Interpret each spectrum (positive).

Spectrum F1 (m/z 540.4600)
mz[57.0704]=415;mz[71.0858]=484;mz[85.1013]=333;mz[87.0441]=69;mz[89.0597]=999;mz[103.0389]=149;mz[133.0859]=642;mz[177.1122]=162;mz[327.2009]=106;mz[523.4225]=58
By mass alone: 103.0389 C4H7O3+, 89.0597 C4H9O2+, 87.0441 C4H7O2+, 85.1013 C6H13+, 71.0858 C5H11+, 57.0704 C4H9+. Formula: undetermined. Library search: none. Elutes at 4.7 min.

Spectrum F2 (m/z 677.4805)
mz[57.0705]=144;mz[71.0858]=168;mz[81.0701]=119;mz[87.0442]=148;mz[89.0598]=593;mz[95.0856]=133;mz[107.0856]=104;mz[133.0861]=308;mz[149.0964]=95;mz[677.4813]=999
Best ion formula, uncertain: C34H70NaO11+. This ion alone may not settle the call. (p = 0.73). Elutes at 5.0 min.
Peak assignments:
  57.0705: C4H9+
  71.0858: C5H11+
  81.0701: C6H9+
  87.0442: C4H7O2+
  89.0598: C4H9O2+
  95.0856: C7H11+
  107.0856: C8H11+
  133.0861: C6H13O3+
  149.0964: C10H13O+
  677.4813: C34H70NaO11+ (precursor)

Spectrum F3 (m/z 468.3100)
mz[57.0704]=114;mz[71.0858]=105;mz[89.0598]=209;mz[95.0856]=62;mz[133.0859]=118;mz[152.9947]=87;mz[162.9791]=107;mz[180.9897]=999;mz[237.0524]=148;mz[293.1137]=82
Best ion formula, uncertain: C22H47NO7P+. (p = 0.51). Elutes at 4.7 min.
Peak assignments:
  57.0704: C4H9+
  71.0858: C5H11+
  89.0598: C4H9O2+
  95.0856: C7H11+
  133.0859: C6H13O3+
  152.9947: C3H6O5P+
  162.9791: C4H4O5P+
  180.9897: C4H6O6P+
  237.0524: C8H14O6P+

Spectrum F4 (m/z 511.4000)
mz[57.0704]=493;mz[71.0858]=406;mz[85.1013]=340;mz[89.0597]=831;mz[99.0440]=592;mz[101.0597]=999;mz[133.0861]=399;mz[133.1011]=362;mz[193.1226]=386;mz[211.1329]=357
Candidate ion formulas, none certain: C30H55O6+ (score 0.72, explains 100%). The first would be C30H54O6 as [M+H]+. If C30H55O6+: main product ions: 211.1329 C12H19O3+, 193.1226 C12H17O2+, 133.1011 C10H13+, 101.0597 C5H9O2+, 99.0440 C5H7O2+, 85.1013 C6H13+, 71.0858 C5H11+, 57.0704 C4H9+. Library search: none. Elutes at 5.0 min.

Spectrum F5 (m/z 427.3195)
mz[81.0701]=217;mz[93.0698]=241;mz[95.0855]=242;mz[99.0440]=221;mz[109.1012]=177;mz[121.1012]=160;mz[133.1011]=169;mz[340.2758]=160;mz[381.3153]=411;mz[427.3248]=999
Losses from the precursor: CH2O2 to 381.3153. Candidate ion formulas, none certain: C28H43O3+ (score 0.90, explains 100%). If C28H43O3+: peaks explained: 381.3153 C27H41O+, 133.1011 C10H13+, 109.1012 C8H13+, 99.0440 C5H7O2+, 95.0855 C7H11+, 93.0698 C7H9+, 81.0701 C6H9+. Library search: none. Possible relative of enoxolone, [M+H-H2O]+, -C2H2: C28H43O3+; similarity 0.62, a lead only. Elutes at 5.0 min.

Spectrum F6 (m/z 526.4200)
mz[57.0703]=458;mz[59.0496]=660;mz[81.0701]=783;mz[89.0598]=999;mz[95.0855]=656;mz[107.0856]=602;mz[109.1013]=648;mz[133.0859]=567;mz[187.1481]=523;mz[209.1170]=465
By mass alone: 109.1013 C8H13+, 107.0856 C8H11+, 95.0855 C7H11+, 89.0598 C4H9O2+, 81.0701 C6H9+, 59.0496 C3H7O+, 57.0703 C4H9+. Formula: undetermined. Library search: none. Elutes at 4.9 min.

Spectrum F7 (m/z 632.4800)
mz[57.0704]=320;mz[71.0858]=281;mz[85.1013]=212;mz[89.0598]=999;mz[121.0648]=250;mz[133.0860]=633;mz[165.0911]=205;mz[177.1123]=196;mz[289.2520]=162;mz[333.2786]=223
By mass alone: 89.0598 C4H9O2+, 85.1013 C6H13+, 71.0858 C5H11+, 57.0704 C4H9+. Formula: undetermined. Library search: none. Elutes at 4.9 min.

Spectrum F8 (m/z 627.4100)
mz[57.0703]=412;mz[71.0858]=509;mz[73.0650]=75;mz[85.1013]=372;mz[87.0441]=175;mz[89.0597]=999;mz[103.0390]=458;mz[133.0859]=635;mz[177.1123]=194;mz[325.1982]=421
Best ion formula, uncertain: C32H60NaO10+. (p = 0.62). Elutes at 4.6 min.
Peak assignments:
  57.0703: C4H9+
  71.0858: C5H11+
  73.0650: C4H9O+
  85.1013: C6H13+
  87.0441: C4H7O2+
  89.0597: C4H9O2+
  103.0390: C4H7O3+
  133.0859: C6H13O3+
  177.1123: C8H17O4+
  325.1982: C16H30NaO5+

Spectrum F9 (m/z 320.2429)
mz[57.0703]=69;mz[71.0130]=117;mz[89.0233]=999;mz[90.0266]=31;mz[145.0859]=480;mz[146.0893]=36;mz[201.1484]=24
Tentatively dibutyl 2-butoxybutanedioate, CCCCOC(=O)CC(OCCCC)C(=O)OCCCC (C16H30O5, [M+NH4]+). (p = 0.55). Elutes at 4.6 min.
Possible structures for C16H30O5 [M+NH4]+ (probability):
  dibutyl 2-butoxybutanedioate, CCCCOC(=O)CC(OCCCC)C(=O)OCCCC 0.55
  bis(2-methylpropyl) 2-(2-methylpropoxy)butanedioate, CC(C)COC(=O)CC(OCC(C)C)C(=O)OCC(C)C 0.15
  bis(2-methylpropyl) 2-butoxybutanedioate, CCCCOC(CC(=O)OCC(C)C)C(=O)OCC(C)C 0.04
  something else 0.26
Peak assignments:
  57.0703: C4H9+
  71.0130: C3H3O2+
  89.0233: C3H5O3+
  145.0859: C7H13O3+

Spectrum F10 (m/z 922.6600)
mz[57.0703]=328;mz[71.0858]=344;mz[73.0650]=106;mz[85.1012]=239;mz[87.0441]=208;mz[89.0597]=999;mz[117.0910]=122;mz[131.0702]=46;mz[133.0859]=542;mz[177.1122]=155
Likely formula C45H92O17 ([M+NH4]+, ion C45H96NO17+). Likely class: Organooxygen compounds. (p = 0.84). Elutes at 4.5 min.
Possible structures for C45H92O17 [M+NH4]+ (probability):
  CCCCCCCCCCCCCOCCOCCOCCOCCOCCOCCOCCOCCOCCOCCOCCOCCOCCOCCOCCOCCO 0.41
  CC(C)CCCCCCCCCCOCCOCCOCCOCCOCCOCCOCCOCCOCCOCCOCCOCCOCCOCCOCCOCCO 0.03
  something else 0.56
Peak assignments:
  57.0703: C4H9+
  71.0858: C5H11+
  73.0650: C4H9O+
  85.1012: C6H13+
  87.0441: C4H7O2+
  89.0597: C4H9O2+
  117.0910: C6H13O2+
  131.0702: C6H11O3+
  133.0859: C6H13O3+
  177.1122: C8H17O4+

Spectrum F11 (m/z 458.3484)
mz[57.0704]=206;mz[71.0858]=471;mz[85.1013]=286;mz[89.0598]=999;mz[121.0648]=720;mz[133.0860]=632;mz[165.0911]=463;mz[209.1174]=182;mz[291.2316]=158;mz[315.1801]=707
[M+NH4]+ of C25H44O6; a weak lead is CCCCCCCCCc1ccc(OCCOCCOCCOCCOCCO)cc1 or something close to it. Likely class: Benzene and substituted derivatives. (p = 0.51). Elutes at 4.5 min.
Possible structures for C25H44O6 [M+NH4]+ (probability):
  CCCCCCC(C)(C)c1ccc(OCCOCCOCCOCCOCCO)cc1 0.28
  CCCCCCCCCc1ccc(OCCOCCOCCOCCOCCO)cc1 0.14
  something else 0.58
Peak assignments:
  57.0704: C4H9+
  71.0858: C5H11+
  85.1013: C6H13+
  121.0648: C8H9O+
  165.0911: C10H13O2+
  209.1174: C12H17O3+
  315.1801: C16H27O6+

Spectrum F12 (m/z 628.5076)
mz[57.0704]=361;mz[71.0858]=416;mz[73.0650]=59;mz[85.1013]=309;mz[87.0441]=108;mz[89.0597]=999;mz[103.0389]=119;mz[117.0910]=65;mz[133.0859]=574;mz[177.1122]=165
By mass alone: 103.0389 C4H7O3+, 89.0597 C4H9O2+, 87.0441 C4H7O2+, 85.1013 C6H13+, 71.0858 C5H11+, 57.0704 C4H9+. Formula: undetermined. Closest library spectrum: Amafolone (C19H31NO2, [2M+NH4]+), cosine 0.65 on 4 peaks; too weak to name it. Elutes at 4.7 min.

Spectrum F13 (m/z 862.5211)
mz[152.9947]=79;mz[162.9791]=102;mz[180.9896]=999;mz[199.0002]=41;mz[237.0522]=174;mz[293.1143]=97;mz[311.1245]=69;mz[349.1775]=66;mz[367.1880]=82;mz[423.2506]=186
Best ion formula, uncertain: C40H82NO14P2+. This ion alone may not settle the call. (p = 0.71). Elutes at 4.7 min.
Peak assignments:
  152.9947: C3H6O5P+
  162.9791: C4H4O5P+
  180.9896: C4H6O6P+
  199.0002: C4H8O7P+
  237.0522: C8H14O6P+
  293.1143: C12H22O6P+
  311.1245: C12H24O7P+
  349.1775: C16H30O6P+

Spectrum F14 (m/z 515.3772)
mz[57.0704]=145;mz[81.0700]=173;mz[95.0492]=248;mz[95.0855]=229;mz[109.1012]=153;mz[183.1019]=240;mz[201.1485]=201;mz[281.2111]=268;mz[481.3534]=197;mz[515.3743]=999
By mass alone: 109.1012 C8H13+, 95.0855 C7H11+, 81.0700 C6H9+, 57.0704 C4H9+. Candidate ion formulas, none certain: C29H55O5S+ (score 0.18, explains 94%). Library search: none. Elutes at 4.8 min.

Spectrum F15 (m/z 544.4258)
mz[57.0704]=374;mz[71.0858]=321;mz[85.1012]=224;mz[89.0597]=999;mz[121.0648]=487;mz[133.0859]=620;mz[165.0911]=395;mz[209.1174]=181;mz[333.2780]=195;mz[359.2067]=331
By mass alone: 89.0597 C4H9O2+, 85.1012 C6H13+, 71.0858 C5H11+, 57.0704 C4H9+. Formula: undetermined. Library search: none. Elutes at 5.0 min.

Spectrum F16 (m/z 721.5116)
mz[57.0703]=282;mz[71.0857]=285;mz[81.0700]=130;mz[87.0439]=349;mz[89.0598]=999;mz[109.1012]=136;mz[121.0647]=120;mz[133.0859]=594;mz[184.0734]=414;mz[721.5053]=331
By mass alone: 109.1012 C8H13+, 89.0598 C4H9O2+, 87.0439 C4H7O2+, 81.0700 C6H9+, 71.0857 C5H11+, 57.0703 C4H9+. Formula: undetermined. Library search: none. Elutes at 5.0 min.

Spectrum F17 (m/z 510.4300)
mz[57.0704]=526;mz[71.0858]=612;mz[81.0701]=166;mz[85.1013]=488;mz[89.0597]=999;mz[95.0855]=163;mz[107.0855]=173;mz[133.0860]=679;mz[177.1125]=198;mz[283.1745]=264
By mass alone: 107.0855 C8H11+, 95.0855 C7H11+, 89.0597 C4H9O2+, 85.1013 C6H13+, 81.0701 C6H9+, 71.0858 C5H11+, 57.0704 C4H9+. Formula: undetermined. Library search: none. Elutes at 4.9 min.

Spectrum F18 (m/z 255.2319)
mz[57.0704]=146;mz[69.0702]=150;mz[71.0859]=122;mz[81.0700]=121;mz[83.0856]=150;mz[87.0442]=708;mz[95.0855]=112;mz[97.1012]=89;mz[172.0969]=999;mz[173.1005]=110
Composition C16H31O2+; not identified further. (p = 1.00). Elutes at 4.9 min.
Peak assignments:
  57.0704: C4H9+
  69.0702: C5H9+
  71.0859: C5H11+
  81.0700: C6H9+
  83.0856: C6H11+
  87.0442: C4H7O2+
  95.0855: C7H11+
  97.1012: C7H13+

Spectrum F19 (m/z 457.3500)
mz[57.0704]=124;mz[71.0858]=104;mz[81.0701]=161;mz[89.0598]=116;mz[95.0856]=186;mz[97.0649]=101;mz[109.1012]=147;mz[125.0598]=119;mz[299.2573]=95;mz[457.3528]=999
By mass alone: 109.1012 C8H13+, 95.0856 C7H11+, 89.0598 C4H9O2+, 81.0701 C6H9+, 71.0858 C5H11+, 57.0704 C4H9+. Candidate ion formulas, none certain: C26H49O6+ (score 0.40, explains 96%). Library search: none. Elutes at 4.7 min.

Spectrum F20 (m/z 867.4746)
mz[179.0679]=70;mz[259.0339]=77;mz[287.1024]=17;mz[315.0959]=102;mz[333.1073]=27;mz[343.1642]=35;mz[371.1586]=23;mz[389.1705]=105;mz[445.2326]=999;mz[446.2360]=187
Best ion formula, uncertain: C40H78NaO14P2+. (p = 0.73). Elutes at 4.6 min.
Peak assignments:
  179.0679: C8H12NaO3+
  259.0339: C8H13NaO6P+
  315.0959: C12H21NaO6P+

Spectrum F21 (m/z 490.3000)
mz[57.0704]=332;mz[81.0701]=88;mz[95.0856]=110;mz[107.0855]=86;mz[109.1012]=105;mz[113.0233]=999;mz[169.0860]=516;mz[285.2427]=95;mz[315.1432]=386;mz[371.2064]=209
Likely formula C24H40O9 ([M+NH4]+, ion C24H44NO9+). This scan alone may not settle the call. (p = 0.79). Elutes at 4.9 min.
Peak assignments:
  57.0704: C4H9+
  81.0701: C6H9+
  95.0856: C7H11+
  107.0855: C8H11+
  109.1012: C8H13+
  113.0233: C5H5O3+
  169.0860: C9H13O3+
  285.2427: C17H33O3+
  315.1432: C15H23O7+
  371.2064: C19H31O7+

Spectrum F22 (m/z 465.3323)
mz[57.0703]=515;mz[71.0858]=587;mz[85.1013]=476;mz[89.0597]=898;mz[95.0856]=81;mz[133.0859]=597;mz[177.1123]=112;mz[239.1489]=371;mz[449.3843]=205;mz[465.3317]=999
By mass alone: 95.0856 C7H11+, 89.0597 C4H9O2+, 85.1013 C6H13+, 71.0858 C5H11+, 57.0703 C4H9+. Formula: undetermined. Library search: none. Elutes at 4.9 min.

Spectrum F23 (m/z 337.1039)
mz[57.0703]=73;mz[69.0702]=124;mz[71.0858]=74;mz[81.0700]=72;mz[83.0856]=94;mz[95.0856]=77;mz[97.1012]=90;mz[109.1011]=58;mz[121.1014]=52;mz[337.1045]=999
Likely formula C18H18O5 ([M+Na]+, ion C18H18NaO5+). (p = 0.81). Elutes at 5.0 min.
Peak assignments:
  57.0703: C4H9+
  69.0702: C5H9+
  71.0858: C5H11+
  81.0700: C6H9+
  83.0856: C6H11+
  95.0856: C7H11+
  97.1012: C7H13+
  109.1011: C8H13+
  337.1045: C18H18NaO5+ (precursor)

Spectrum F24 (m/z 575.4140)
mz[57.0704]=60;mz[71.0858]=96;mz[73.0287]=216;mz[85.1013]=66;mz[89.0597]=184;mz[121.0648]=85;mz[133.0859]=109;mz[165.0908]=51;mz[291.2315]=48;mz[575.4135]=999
Likely formula C29H60O9 ([M+Na]+, ion C29H60NaO9+). Likely class: Organooxygen compounds. This ion alone may not settle the call. (p = 0.85). Elutes at 4.8 min.
Peak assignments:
  57.0704: C4H9+
  71.0858: C5H11+
  73.0287: C3H5O2+
  85.1013: C6H13+
  89.0597: C4H9O2+
  121.0648: C8H9O+
  133.0859: C6H13O3+
  165.0908: C10H13O2+
  291.2315: C19H31O2+
  575.4135: C29H60NaO9+ (precursor)

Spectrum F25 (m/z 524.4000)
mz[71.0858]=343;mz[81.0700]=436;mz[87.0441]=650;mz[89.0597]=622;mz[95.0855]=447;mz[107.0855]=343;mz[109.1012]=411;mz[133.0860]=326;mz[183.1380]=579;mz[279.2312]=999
By mass alone: 109.1012 C8H13+, 107.0855 C8H11+, 95.0855 C7H11+, 89.0597 C4H9O2+, 87.0441 C4H7O2+, 81.0700 C6H9+, 71.0858 C5H11+. Formula: undetermined. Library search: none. Elutes at 5.0 min.

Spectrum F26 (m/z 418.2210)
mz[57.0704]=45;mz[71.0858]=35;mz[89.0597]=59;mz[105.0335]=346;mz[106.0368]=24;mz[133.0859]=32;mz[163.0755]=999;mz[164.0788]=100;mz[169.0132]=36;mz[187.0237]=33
Likely formula C23H28O6 ([M+NH4]+, ion C23H32NO6+). Likely class: Benzene and substituted derivatives. (p = 0.87). Elutes at 4.5 min.
Possible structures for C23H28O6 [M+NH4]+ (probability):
  2-[2-(2-benzoyloxypropoxy)propoxy]propyl benzoate, CC(COC(=O)c1ccccc1)OCC(C)OCC(C)OC(=O)c1ccccc1 0.49
  3-[3-(3-benzoyloxypropoxy)propoxy]propyl benzoate, O=C(OCCCOCCCOCCCOC(=O)c1ccccc1)c1ccccc1 0.06
  CC(COC(=O)c1ccccc1)OCC(C)OC(C)COC(=O)c1ccccc1 (in silico) 0.03
  something else 0.42
Peak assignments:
  57.0704: C4H9+
  105.0335: C7H5O+
  163.0755: C10H11O2+

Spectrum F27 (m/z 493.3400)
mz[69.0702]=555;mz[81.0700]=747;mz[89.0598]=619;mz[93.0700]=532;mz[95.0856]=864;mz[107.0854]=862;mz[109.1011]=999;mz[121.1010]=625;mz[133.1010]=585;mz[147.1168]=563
By mass alone: 147.1168 C11H15+, 133.1010 C10H13+, 109.1011 C8H13+, 107.0854 C8H11+, 95.0856 C7H11+, 93.0700 C7H9+, 89.0598 C4H9O2+, 81.0700 C6H9+, 69.0702 C5H9+. Candidate ion formulas, none certain: C25H49O9+ (score 0.15, explains 100%). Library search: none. Elutes at 4.9 min.

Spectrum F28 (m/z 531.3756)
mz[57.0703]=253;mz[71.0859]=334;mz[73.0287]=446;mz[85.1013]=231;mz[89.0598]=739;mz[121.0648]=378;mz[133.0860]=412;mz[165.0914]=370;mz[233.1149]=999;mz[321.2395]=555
By mass alone: 89.0598 C4H9O2+, 85.1013 C6H13+, 73.0287 C3H5O2+, 71.0859 C5H11+, 57.0703 C4H9+. Candidate ion formulas, none certain: C26H51N4O7+ (score 0.08, explains 100%). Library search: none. Elutes at 4.8 min.

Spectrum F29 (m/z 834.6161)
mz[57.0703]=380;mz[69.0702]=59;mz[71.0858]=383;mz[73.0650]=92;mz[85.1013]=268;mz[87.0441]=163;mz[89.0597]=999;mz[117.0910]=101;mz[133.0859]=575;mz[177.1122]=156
Likely formula C41H84O15 ([M+NH4]+, ion C41H88NO15+). Likely class: Organooxygen compounds. (p = 0.83). Elutes at 4.5 min.
Possible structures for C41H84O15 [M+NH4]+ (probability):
  CCCCCCCCCCCCCOCCOCCOCCOCCOCCOCCOCCOCCOCCOCCOCCOCCOCCOCCO 0.28
  CC(C)CCCCCCCCCCOCCOCCOCCOCCOCCOCCOCCOCCOCCOCCOCCOCCOCCOCCO 0.06
  something else 0.66
Peak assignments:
  57.0703: C4H9+
  69.0702: C5H9+
  71.0858: C5H11+
  73.0650: C4H9O+
  85.1013: C6H13+
  87.0441: C4H7O2+
  89.0597: C4H9O2+
  117.0910: C6H13O2+
  133.0859: C6H13O3+
  177.1122: C8H17O4+

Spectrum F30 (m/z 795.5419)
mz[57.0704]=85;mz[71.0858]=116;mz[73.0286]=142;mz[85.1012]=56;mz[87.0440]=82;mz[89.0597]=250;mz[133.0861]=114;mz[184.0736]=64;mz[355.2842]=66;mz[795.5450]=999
Likely formula C39H80O14 ([M+Na]+, ion C39H80NaO14+). Likely class: Organooxygen compounds. This ion alone may not settle the call. (p = 0.80). Elutes at 4.6 min.
Peak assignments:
  57.0704: C4H9+
  71.0858: C5H11+
  73.0286: C3H5O2+
  85.1012: C6H13+
  87.0440: C4H7O2+
  89.0597: C4H9O2+
  133.0861: C6H13O3+
  184.0736: C9H12O4+•
  795.5450: C39H80NaO14+ (precursor)

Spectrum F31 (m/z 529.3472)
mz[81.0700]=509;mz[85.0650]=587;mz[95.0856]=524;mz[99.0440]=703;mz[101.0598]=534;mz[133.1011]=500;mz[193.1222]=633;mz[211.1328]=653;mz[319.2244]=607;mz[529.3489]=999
Likely formula C30H50O6 ([M+Na]+, ion C30H50NaO6+). This scan alone may not settle the call. (p = 0.82). Elutes at 5.0 min.
Peak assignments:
  81.0700: C6H9+
  85.0650: C5H9O+
  95.0856: C7H11+
  99.0440: C5H7O2+
  101.0598: C5H9O2+
  133.1011: C10H13+
  193.1222: C12H17O2+
  211.1328: C12H19O3+
  319.2244: C18H32NaO3+
  529.3489: C30H50NaO6+ (precursor)

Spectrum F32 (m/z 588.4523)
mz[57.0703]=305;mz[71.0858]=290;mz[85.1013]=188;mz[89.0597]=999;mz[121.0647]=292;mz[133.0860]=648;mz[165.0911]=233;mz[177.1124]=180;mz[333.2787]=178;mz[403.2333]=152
By mass alone: 89.0597 C4H9O2+, 85.1013 C6H13+, 71.0858 C5H11+, 57.0703 C4H9+. Formula: undetermined. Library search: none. Elutes at 5.0 min.

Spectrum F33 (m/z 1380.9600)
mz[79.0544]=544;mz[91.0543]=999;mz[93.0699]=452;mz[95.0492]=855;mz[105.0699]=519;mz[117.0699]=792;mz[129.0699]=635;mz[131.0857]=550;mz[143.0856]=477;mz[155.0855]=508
By mass alone: 155.0855 C12H11+, 143.0856 C11H11+, 131.0857 C10H11+, 129.0699 C10H9+, 117.0699 C9H9+, 105.0699 C8H9+, 93.0699 C7H9+, 91.0543 C7H7+, 79.0544 C6H7+. Formula: undetermined. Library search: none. Elutes at 4.8 min.

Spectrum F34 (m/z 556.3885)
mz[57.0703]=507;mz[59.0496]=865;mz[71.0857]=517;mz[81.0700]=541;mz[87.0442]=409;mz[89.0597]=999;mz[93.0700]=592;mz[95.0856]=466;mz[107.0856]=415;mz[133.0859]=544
By mass alone: 107.0856 C8H11+, 95.0856 C7H11+, 93.0700 C7H9+, 89.0597 C4H9O2+, 87.0442 C4H7O2+, 81.0700 C6H9+, 71.0857 C5H11+, 59.0496 C3H7O+, 57.0703 C4H9+. Formula: undetermined. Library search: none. Elutes at 4.8 min.

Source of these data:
Organism: Homo sapiens
MS platform: Q Exactive
Sample: extract: ethanol-water (9:1); material: oral cavity swab; time: day 6; method: C18 reverse phase, positive ESI, Q Exactive
Keywords: SEED, untargeted metabolomics, fecal
Repository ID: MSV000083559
